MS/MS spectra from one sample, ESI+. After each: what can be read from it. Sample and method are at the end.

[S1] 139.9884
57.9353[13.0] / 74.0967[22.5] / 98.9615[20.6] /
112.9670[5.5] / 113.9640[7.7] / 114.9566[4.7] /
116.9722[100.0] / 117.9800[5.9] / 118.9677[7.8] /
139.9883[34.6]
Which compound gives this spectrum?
Likely inorganic or metal-containing ion. (p = 0.80). Elutes at 9.7 min.

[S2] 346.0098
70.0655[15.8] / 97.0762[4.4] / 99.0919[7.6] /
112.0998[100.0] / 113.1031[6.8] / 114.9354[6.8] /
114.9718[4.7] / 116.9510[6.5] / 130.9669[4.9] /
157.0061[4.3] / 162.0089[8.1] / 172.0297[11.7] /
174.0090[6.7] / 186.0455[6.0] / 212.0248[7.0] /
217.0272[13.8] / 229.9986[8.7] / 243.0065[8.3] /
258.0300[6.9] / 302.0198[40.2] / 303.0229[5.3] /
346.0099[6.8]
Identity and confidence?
Reads as iron adduct ion (FeC10H14N2O8+). A better scan would help confirm this. (p = 0.68). Elutes at 9.9 min.

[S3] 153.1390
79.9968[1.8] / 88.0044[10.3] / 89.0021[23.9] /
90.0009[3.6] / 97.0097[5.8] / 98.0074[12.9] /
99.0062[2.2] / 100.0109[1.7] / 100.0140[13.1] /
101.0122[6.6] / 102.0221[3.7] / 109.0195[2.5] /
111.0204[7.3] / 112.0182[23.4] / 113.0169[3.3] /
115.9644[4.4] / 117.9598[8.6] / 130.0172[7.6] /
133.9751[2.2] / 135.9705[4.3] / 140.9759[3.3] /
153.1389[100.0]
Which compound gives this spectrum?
The ion is C9H17N2+. A better scan would help confirm this. Elutes at 9.7 min.

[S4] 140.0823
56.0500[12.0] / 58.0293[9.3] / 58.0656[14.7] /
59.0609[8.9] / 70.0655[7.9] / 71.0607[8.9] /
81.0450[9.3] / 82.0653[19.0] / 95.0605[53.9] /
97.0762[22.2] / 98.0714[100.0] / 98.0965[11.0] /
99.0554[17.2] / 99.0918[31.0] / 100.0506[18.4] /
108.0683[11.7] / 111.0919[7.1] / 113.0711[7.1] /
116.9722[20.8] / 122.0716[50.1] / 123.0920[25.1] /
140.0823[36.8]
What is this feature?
Likely formula C6H9N3O ([M+H]+, ion C6H10N3O+). (p = 0.83). Elutes at 9.6 min.

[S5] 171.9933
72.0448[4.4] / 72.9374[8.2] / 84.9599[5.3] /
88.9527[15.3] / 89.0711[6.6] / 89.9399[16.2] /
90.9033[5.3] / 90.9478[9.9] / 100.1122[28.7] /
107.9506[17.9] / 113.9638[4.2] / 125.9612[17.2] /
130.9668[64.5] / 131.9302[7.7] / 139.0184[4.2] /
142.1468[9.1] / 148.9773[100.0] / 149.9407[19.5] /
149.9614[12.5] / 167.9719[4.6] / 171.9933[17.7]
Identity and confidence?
Likely inorganic or metal-containing ion. (p = 0.80). Elutes at 10.1 min.

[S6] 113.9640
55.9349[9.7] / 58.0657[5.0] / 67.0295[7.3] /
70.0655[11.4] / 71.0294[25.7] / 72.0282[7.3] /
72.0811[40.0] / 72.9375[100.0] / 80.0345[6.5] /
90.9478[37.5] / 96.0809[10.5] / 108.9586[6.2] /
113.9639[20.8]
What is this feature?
Reads as iron adduct ion (FeC2H4NO+). (p = 0.97). Elutes at 10.1 min.

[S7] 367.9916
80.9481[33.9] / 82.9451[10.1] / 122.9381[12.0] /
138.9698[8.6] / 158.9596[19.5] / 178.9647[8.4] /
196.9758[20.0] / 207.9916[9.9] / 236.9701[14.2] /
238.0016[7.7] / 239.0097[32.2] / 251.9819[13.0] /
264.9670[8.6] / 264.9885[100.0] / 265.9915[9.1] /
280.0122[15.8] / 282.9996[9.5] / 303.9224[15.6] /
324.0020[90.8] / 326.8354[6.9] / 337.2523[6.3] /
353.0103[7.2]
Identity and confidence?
Likely metal adduct ion. (p = 0.78). Elutes at 9.9 min.

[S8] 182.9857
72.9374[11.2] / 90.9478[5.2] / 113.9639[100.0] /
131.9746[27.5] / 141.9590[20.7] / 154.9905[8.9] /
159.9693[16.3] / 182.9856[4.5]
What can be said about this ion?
Likely inorganic or metal-containing ion. (p = 0.80). Elutes at 9.9 min.

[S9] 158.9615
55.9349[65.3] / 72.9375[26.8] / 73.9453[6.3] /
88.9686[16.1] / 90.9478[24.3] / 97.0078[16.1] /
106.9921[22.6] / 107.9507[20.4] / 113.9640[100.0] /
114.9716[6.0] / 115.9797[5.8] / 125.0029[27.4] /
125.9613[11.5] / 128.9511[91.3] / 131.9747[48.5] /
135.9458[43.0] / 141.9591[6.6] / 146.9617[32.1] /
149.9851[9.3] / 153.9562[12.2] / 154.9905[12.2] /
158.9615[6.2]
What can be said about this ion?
Likely inorganic or metal-containing ion. (p = 0.80). Elutes at 10.0 min.

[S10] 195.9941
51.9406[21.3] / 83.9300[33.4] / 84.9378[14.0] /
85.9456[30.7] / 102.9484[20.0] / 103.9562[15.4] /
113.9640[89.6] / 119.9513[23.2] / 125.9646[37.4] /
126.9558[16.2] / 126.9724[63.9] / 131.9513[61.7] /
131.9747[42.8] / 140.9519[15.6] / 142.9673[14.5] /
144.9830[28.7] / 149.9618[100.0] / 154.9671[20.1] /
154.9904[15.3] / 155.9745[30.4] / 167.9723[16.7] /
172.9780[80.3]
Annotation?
Likely inorganic or metal-containing ion. (p = 0.80). Elutes at 10.1 min.

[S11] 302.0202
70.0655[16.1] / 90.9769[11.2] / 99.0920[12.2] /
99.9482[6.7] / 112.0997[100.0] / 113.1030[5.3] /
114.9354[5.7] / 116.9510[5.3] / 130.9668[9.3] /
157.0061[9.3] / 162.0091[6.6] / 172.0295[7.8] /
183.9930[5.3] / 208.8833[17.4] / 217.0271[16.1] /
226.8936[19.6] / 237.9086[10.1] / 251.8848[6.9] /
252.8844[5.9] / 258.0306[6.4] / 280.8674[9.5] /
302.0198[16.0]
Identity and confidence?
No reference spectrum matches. No confident formula. Fragments with one fitting formula: 99.0920 C5H11N2+, 70.0655 C4H8N+. Often a marker: 70.0655 (proline immonium); isomers are possible. Elutes at 10.0 min.

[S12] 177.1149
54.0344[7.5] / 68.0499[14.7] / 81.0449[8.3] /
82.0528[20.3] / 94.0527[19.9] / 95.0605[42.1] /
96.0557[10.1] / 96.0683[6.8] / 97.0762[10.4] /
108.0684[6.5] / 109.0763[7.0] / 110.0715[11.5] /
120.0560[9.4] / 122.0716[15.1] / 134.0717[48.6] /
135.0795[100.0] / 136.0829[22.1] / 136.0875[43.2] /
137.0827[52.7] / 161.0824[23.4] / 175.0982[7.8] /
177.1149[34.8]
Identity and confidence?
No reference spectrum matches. No confident formula. Fragments with one fitting formula: 161.0824 C8H9N4+, 137.0827 C6H9N4+, 136.0875 C7H10N3+, 134.0717 C7H8N3+, 122.0716 C6H8N3+, 110.0715 C5H8N3+, 95.0605 C5H7N2+, 68.0499 C4H6N+. Elutes at 9.4 min.

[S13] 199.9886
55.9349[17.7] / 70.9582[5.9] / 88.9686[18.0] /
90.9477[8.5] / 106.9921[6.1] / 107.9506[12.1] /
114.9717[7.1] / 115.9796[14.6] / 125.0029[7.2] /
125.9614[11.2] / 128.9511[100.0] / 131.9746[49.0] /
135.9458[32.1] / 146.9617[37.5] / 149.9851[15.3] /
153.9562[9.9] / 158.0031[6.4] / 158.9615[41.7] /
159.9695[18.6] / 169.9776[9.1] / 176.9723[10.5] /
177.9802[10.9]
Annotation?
Likely inorganic or metal-containing ion. (p = 0.80). Elutes at 10.0 min.

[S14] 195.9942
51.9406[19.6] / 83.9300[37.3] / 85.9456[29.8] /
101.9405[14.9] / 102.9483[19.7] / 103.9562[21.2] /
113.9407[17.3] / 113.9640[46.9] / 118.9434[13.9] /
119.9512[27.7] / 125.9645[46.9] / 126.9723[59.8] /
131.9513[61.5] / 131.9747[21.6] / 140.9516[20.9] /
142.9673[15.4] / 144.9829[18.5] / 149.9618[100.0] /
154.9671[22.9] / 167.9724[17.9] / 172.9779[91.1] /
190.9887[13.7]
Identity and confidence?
Likely inorganic or metal-containing ion. (p = 0.80). Elutes at 9.9 min.

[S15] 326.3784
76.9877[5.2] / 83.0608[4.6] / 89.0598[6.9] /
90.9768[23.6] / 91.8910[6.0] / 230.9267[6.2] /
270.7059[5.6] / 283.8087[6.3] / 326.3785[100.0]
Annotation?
Ion formula probably C22H48N+. Elutes at 9.4 min.

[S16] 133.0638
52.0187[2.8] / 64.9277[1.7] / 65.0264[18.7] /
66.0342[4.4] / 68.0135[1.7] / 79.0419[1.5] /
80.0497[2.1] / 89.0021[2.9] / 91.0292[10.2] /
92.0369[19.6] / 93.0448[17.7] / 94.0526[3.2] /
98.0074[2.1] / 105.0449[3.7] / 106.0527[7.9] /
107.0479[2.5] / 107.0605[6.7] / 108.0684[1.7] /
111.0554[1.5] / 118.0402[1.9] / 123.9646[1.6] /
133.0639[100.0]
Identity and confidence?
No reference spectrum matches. No confident formula. Mass differences fit HCN to 106.0527. Fragments with one fitting formula: 118.0402 C6H4N3+, 105.0449 C6H5N2+, 93.0448 C5H5N2+, 91.0292 C5H3N2+, 66.0342 C4H4N+. Elutes at 9.6 min.

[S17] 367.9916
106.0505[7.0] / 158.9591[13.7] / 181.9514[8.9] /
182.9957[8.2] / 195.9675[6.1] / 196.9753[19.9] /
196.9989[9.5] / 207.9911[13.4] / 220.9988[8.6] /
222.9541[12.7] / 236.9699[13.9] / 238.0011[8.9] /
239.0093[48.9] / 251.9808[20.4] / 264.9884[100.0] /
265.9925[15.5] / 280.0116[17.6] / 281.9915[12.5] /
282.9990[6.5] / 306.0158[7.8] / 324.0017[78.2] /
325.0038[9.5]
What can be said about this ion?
Likely metal adduct ion. (p = 0.78). Elutes at 10.0 min.

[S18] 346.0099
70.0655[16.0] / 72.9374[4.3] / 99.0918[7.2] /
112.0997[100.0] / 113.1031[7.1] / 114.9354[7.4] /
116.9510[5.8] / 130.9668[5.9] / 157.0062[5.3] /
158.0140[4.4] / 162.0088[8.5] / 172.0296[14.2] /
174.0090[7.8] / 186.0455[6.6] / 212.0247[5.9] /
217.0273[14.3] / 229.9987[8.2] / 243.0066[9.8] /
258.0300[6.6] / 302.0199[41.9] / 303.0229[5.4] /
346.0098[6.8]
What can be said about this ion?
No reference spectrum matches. No confident formula. Mass differences fit CO2 to 302.0199. Fragments with one fitting formula: 99.0918 C5H11N2+, 70.0655 C4H8N+. Often a marker: 70.0655 (proline immonium); isomers are possible. Elutes at 10.1 min.

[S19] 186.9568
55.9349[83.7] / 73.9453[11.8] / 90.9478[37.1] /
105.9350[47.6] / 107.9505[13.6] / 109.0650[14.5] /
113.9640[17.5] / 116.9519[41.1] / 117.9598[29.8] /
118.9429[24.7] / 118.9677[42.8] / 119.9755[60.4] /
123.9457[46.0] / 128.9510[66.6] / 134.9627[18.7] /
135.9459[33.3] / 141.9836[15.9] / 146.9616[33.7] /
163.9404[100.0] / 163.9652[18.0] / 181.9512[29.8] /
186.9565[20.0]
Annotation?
Likely inorganic or metal-containing ion. (p = 0.80). Elutes at 10.1 min.

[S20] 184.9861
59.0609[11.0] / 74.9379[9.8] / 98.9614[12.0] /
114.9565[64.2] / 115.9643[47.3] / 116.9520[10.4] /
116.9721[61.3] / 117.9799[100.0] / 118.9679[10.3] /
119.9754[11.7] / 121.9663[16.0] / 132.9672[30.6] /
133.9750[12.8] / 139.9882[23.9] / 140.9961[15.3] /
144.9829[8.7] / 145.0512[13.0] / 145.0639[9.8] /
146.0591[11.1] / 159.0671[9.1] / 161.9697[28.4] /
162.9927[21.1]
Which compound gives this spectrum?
Likely inorganic or metal-containing ion. (p = 0.80). Elutes at 9.5 min.

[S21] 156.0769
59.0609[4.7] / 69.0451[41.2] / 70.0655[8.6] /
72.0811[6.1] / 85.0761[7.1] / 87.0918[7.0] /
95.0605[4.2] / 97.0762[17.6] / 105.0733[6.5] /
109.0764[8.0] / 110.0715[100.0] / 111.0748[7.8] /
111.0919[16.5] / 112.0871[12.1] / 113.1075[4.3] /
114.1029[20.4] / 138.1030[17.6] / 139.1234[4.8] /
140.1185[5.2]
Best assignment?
[M+H]+ of C6H9N3O2; best candidate, uncertain: histidine, NC(Cc1c[nH]cn1)C(=O)O. (p = 0.63). Elutes at 9.4 min.
Candidates for C6H9N3O2 [M+H]+, with the chance of each: 0.63 histidine, NC(Cc1c[nH]cn1)C(=O)O; 0.37 something else

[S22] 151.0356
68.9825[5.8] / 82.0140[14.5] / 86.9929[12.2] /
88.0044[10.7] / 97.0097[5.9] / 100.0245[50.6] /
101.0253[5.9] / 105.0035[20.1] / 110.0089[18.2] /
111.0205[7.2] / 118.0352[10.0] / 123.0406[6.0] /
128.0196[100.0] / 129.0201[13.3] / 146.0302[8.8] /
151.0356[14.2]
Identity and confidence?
Reads as magnesium adduct ion (MgC5H7N2O2+). (p = 0.79). Elutes at 9.9 min.

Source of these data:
Organism or sample type: Rattus norvegicus
Mass spectrometer: Q Exactive
Sex: male
Study: Nicotine Feeding Response Metabolomics
